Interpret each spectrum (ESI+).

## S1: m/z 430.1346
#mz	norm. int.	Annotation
395.092	1000
349.092	688	C17H17O8+ loss of CH7NO3
377.086	652	C18H17O9+ loss of 2 H2O + NH3
377.125	631
413.102	576
395.137	534
331.081	466	C17H15O7+ loss of CH9NO4
367.101	446
331.119	409
359.115	377
349.129	375
359.074	353
313.107	306
285.081	269
303.086	264	C16H15O6+
257.082	245	C15H13O4+
321.097	245	C16H17O7+
285.112	240	C17H17O4+
201.091	230	C13H13O2+
303.122	226	C17H19O5+
111.044	214	C6H7O2+
271.096	209	C16H15O4+
Interpretation: Ion C18H24NO11+, likely [M+NH4]+ of C18H20O11; structure open. Estimated probability 0.94. RT 122 s.

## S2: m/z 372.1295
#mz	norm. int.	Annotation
337.094	1000
355.102	804	C16H19O9+ loss of NH3
319.082	624	C16H15O7+ loss of 2 H2O + NH3
85.029	576	C4H5O2+
337.130	574
319.118	475
291.088	459	C15H15O6+ loss of CH7NO3
309.101	395
355.149	309
273.112	308
245.081	283	C14H13O4+
99.044	278	C5H7O2+
273.077	274
354.118	264
301.108	262
111.044	235	C6H7O2+
101.060	231	C5H9O2+
83.049	224	C5H7O+
127.039	214	C6H7O3+
87.044	213	C4H7O2+
245.117	212	C15H17O3+
201.091	211	C13H13O2+
Interpretation: Ion formula C16H22NO9+; adduct and structure open. Estimated probability 1.00. RT 117 s.

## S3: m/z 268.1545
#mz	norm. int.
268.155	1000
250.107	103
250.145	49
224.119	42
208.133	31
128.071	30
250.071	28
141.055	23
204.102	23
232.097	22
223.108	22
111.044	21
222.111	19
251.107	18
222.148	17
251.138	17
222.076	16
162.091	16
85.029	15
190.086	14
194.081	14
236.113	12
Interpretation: Ion C14H22NO4+, likely [M+H]+ of C14H21NO4; structure open. RT 115 s.

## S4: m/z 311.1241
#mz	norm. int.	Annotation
311.124	1000	precursor
293.114	785	C14H17N2O5+ loss of H2O
294.096	290
293.149	264
265.119	218	C13H17N2O4+ loss of CH2O2
248.092	203	C13H14NO4+ loss of CH5NO2
275.103	174	C14H15N2O4+ loss of 2 H2O
276.087	156	C14H14NO5+ loss of H2O + NH3
249.124	149	C13H17N2O3+ loss of CH2O3
266.102	141	C13H16NO5+ loss of CH3NO
294.143	134
251.105	124
247.108	117	C13H15N2O3+ loss of CH2O2 + H2O
220.097	117	C12H14NO3+ loss of C2H5NO3
275.138	107
250.107	102	C13H16NO4+ loss of CH3NO2
204.103	102
222.113	89	C12H16NO3+ loss of C2H3NO3
114.091	86	C6H12NO+
138.055	83	C7H8NO2+
233.095	83
279.097	82	C13H15N2O5+ loss of CH4O
Interpretation: Ion C14H19N2O6+, likely [M+H]+ of C14H18N2O6; structure open. Estimated probability 0.87. RT 121 s.

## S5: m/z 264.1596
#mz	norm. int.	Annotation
264.160	1000	precursor
246.112	153
196.097	74	C10H14NO3+ loss of C5H8
218.118	45	C13H16NO2+ loss of C2H6O
160.112	29	C11H14N+
222.112	20	C12H16NO3+ loss of C3H6
246.148	18
236.128	17	C13H18NO3+ loss of C2H4
220.132	17
181.146	16
204.103	15	C12H14NO2+ loss of C3H8O
228.102	15
204.138	14	C13H18NO+ loss of C2H4O2
111.044	14	C6H7O2+
169.050	14
246.077	12
214.108	11
124.076	11	C7H10NO+
232.117	11
176.107	11	C11H14NO+ loss of C4H8O2
190.087	11	C11H12NO2+ loss of C4H10O
218.081	11
Interpretation: Tentative composition C15H22NO3+. Estimated probability 0.89. RT 110 s.

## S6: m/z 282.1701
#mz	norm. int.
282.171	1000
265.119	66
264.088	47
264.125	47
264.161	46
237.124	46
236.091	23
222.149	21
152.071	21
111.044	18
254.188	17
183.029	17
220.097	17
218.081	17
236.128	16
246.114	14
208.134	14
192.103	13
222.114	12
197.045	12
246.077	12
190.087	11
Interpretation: Ion C15H24NO4+, likely [M+H]+ of C15H23NO4; structure open. RT 124 s.

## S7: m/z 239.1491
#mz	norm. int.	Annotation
89.060	1000	C4H9O2+ from *CCOCCO
133.086	443	C6H13O3+ from *CCOCCOCCO
221.094	95
221.130	81
193.098	46
177.114	35
222.111	33
151.097	31
161.096	28
194.081	26
193.136	22
203.120	22
179.082	22
165.103	21
Interpretation: Likely pentaethylene glycol, OCCOCCOCCOCCOCCO (C10H22O6, [M+H]+). Likely class: Organooxygen compounds. Estimated probability 0.77. RT 121 s.
Candidates for C10H22O6 [M+H]+, with the chance of each: pentaethylene glycol, OCCOCCOCCOCCOCCO: 0.77; something else: 0.23

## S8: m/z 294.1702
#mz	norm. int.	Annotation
294.171	1000	precursor
277.118	44
276.127	34
249.124	23
234.148	23
276.164	19
276.089	18
166.086	16	C9H12NO2+
120.081	15	C8H10N+
111.044	12	C6H7O2+
97.065	11	C6H9O+
139.039	11	C7H7O3+
99.044	10	C5H7O2+
84.045	10	C4H6NO+
167.070	10	C9H11O3+
232.097	10	C13H14NO3+ loss of C3H10O
202.086	10
262.108	9
266.104	9
248.091	9
206.081	9	C11H12NO3+ loss of C5H12O
277.145	9
Interpretation: Tentative composition C16H24NO4+. Estimated probability 0.78. RT 108 s.

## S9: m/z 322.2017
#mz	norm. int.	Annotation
322.202	1000	precursor
123.104	33
192.175	28	C13H22N+
125.060	26	C7H9O2+
305.114	25
277.117	20
304.157	18
304.121	18
304.192	17	C18H26NO3+ loss of H2O
122.097	14	C8H12N+
135.044	13	C8H7O2+
200.092	12	C9H14NO4+
195.065	12	C10H11O4+
227.092	12
138.055	12	C7H8NO2+
287.108	11
276.130	10
304.082	10
83.049	10	C5H7O+
139.075	10	C8H11O2+
99.044	9	C5H7O2+
124.076	9	C7H10NO+
Interpretation: Ion formula C18H28NO4+; adduct and structure open. A better scan would help confirm this. Estimated probability 0.94. RT 107 s.

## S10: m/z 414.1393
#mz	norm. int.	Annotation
379.100	1000
397.113	664	C18H21O10+ loss of NH3
361.091	597	C18H17O8+ loss of 2 H2O + NH3
333.098	565	C17H17O7+ loss of CH7NO3
414.138	523	precursor
315.087	419	C17H15O6+ loss of CH9NO4
351.108	417	C17H19O8+ loss of CH5NO2
361.131	400
287.092	319	C16H15O5+
379.142	312
396.129	270	C18H22NO9+ loss of H2O
343.082	261	C18H15O7+ loss of H9NO3
101.060	219	C5H9O2+
343.113	216
315.123	199
111.044	185	C6H7O2+
99.044	176	C5H7O2+
305.106	174
378.122	172
83.049	169	C5H7O+
245.081	168	C14H13O4+
85.029	166	C4H5O2+
Interpretation: Ion formula C18H24NO10+; adduct and structure open. Estimated probability 0.96. RT 124 s.

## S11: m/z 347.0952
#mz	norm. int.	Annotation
347.094	1000	precursor
173.042	421	C5H10NaO5+
215.053	80	C7H12NaO6+
312.112	31
216.099	28
105.066	21
329.112	21
138.055	20
294.101	16
86.096	16
155.031	15
329.147	15
126.055	13
329.184	12
181.061	12
266.108	12
95.049	11
97.065	11
303.135	11
136.076	10
198.087	10
303.172	10
Interpretation: Ion C12H20NaO10+, likely [M+Na]+ of C12H20O10; structure open. Estimated probability 0.83. RT 113 s.

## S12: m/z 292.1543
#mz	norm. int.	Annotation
292.156	1000	precursor
274.145	48	C16H20NO3+ loss of H2O
239.092	31
275.104	22
274.111	21
95.049	20	C6H7O+
111.044	18	C6H7O2+
246.112	17
239.056	16
246.150	15	C15H20NO2+ loss of CH2O2
257.100	15
275.139	15
123.044	14	C7H7O2+
193.086	14	C11H13O3+ loss of C5H9NO
188.107	13	C12H14NO+
248.165	13	C15H22NO2+ loss of CO2
274.180	13
125.060	13	C7H9O2+
139.075	12	C8H11O2+
139.039	12	C7H7O3+
109.065	12	C7H9O+
93.070	12	C7H9+
Interpretation: Tentative composition C16H22NO4+. Estimated probability 0.81. RT 101 s.

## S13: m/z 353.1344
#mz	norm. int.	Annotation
353.135	1000	precursor
335.124	589	C16H19N2O6+ loss of H2O
336.112	263
307.129	199	C15H19N2O5+ loss of CH2O2
317.111	171
321.109	137	C15H17N2O6+ loss of CH4O
289.119	136	C15H17N2O4+ loss of CH2O2 + H2O
335.163	127
336.159	123
335.086	110
275.104	102	C14H15N2O4+ loss of C2H6O3
291.135	95	C15H19N2O4+ loss of CH2O3
293.114	95	C14H17N2O5+ loss of C2H4O2
246.114	79
318.100	76
138.055	75	C7H8NO2+
309.146	72
307.092	68	C14H15N2O6+ loss of C2H6O
308.117	66
110.060	63	C6H8NO+
271.107	62	C15H15N2O3+ loss of CH6O4
220.097	56	C12H14NO3+
Interpretation: Ion formula C16H21N2O7+; adduct and structure open. A better scan would help confirm this. Estimated probability 0.97. RT 114 s.

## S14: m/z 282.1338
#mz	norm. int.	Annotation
282.135	1000	precursor
265.119	306
264.124	196	C14H18NO4+ loss of H2O
264.087	195
264.160	189
236.129	182	C13H18NO3+ loss of CH2O2
237.124	143
178.087	137	C10H12NO2+
224.092	110	C11H14NO4+ loss of C3H6O
149.097	88	C10H13O+
254.186	84
194.118	83	C11H16NO2+ loss of C3H4O3
238.097	81
222.148	78
218.081	78	C12H12NO3+ loss of C2H8O2
220.097	77	C12H14NO3+ loss of C2H6O2
236.092	74	C12H14NO4+ loss of C2H6O
246.075	71
151.075	69	C9H11O2+
192.101	68
152.071	59	C8H10NO2+
236.165	57
Interpretation: Tentative composition C14H20NO5+. Estimated probability 0.75. RT 120 s.

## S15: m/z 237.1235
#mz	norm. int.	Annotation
237.124	1000	precursor
219.113	174	C12H15N2O2+ loss of H2O
120.081	109	C8H10N+
219.080	60
164.071	52	C9H10NO2+ loss of C3H7NO
220.096	48
191.120	48
192.102	33	C11H14NO2+ loss of CH3NO
178.086	32	C10H12NO2+ loss of C2H5NO
175.123	29	C11H15N2+ loss of CH2O3
193.098	29	C10H13N2O2+ loss of C2H4O
87.044	28	C4H7O2+
146.060	27	C9H8NO+ loss of C3H9NO2
191.082	27	C10H11N2O2+ loss of C2H6O
177.091	26	C11H13O2+ loss of CH4N2O
138.055	26	C7H8NO2+ loss of C5H9NO
121.101	20	C9H13+
177.103	20	C10H13N2O+ loss of C2H4O2
163.075	19	C10H11O2+ loss of C2H6N2O
107.086	19	C8H11+
201.103	18	C12H13N2O+ loss of 2 H2O
176.106	17	C11H14NO+ loss of CH3NO2
Interpretation: Ion C12H17N2O3+, likely [M+H]+ of C12H16N2O3; structure open. Estimated probability 0.83. RT 102 s.

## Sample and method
Source given for the study: Ocean Environmental Samples
Mass spectrometer: Q Exactive
Study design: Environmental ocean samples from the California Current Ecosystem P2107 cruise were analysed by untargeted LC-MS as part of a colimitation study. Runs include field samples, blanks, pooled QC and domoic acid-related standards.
Method: Q Exactive
Dataset: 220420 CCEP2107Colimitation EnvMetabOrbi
